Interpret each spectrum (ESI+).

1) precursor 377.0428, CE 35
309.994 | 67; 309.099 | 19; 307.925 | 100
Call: Reads as inorganic or metal-containing ion. This scan alone may not settle the call. RT 54.0 min.

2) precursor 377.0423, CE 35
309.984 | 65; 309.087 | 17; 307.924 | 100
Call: Reads as inorganic or metal-containing ion. This scan alone may not settle the call. RT 54.0 min.

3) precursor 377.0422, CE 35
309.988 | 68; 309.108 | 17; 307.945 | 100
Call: Reads as inorganic or metal-containing ion. This scan alone may not settle the call. RT 53.7 min.

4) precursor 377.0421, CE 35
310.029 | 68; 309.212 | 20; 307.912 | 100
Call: Reads as inorganic or metal-containing ion. This scan alone may not settle the call. RT 53.9 min.

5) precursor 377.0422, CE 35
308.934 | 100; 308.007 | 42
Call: Reads as inorganic or metal-containing ion. This scan alone may not settle the call. RT 53.8 min.

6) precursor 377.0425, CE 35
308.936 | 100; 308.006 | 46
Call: Reads as inorganic or metal-containing ion. This scan alone may not settle the call. RT 53.8 min.

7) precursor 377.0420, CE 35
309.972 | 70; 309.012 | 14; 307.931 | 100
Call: Reads as inorganic or metal-containing ion. This scan alone may not settle the call. RT 53.8 min.

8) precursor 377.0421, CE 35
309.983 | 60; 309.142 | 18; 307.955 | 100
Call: Reads as inorganic or metal-containing ion. RT 53.6 min.

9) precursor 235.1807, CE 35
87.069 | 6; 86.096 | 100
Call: Best ion formula, uncertain: C14H23N2O+. RT 53.7 min.
Assigned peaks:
  86.096: C5H12N+

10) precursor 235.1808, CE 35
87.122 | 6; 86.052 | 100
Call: Best ion formula, uncertain: C14H23N2O+. Some main peaks are unassigned, so the spectrum may be mixed. RT 53.9 min.

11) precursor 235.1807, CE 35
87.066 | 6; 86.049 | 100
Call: Best ion formula, uncertain: C14H23N2O+. Some main peaks are unassigned, so the spectrum may be mixed. RT 53.7 min.

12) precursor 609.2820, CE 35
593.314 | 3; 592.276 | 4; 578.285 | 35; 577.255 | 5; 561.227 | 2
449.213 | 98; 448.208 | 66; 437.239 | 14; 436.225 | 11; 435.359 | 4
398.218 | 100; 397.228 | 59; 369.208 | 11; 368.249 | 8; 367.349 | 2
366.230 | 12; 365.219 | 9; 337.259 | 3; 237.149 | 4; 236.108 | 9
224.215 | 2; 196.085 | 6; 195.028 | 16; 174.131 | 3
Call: [M+H]+ of C33H40N2O9; best candidate, uncertain: Reserpine, COC(=O)C1C2CC3c4[nH]c5cc(OC)ccc5c4CCN3CC2CC(OC(=O)c2cc(OC)c(OC)c(OC)c2)C1OC. This scan alone may not settle the call. RT 53.8 min.
Assigned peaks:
  195.028: C9H7O5+
  236.108: C16H14NO+
  237.149: C14H21O3+
  397.228: C27H29N2O+
  398.218: C20H32NO7+
  436.225: C30H30NO2+
  577.255: C32H37N2O8+
Chance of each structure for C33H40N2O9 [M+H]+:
  Reserpine, COC(=O)C1C2CC3c4[nH]c5cc(OC)ccc5c4CCN3CC2CC(OC(=O)c2cc(OC)c(OC)c(OC)c2)C1OC (52%)
  Methoserpidine, COC(=O)C1C2CC3c4[nH]c5ccc(OC)cc5c4CCN3CC2CC(OC(=O)c2cc(OC)c(OC)c(OC)c2)C1OC (8%)
  not listed (40%)

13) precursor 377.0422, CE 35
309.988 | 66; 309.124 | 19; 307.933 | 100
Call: Reads as inorganic or metal-containing ion. This scan alone may not settle the call. RT 53.9 min.

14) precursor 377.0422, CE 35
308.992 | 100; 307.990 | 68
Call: Reads as inorganic or metal-containing ion. This scan alone may not settle the call. RT 53.7 min.

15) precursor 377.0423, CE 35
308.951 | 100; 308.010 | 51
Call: Reads as inorganic or metal-containing ion. This scan alone may not settle the call. RT 53.9 min.

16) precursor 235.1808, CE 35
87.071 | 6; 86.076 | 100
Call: Best ion formula, uncertain: C14H23N2O+. Some main peaks are unassigned, so the spectrum may be mixed. RT 54.0 min.

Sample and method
Listed for the study as a whole: Jatropha curcas, blank sample
Acquired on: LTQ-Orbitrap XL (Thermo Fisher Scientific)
Run details: tissue: fruit; dev stage: stage 4; isolate: KDRI2022_SE15_JC0004
Data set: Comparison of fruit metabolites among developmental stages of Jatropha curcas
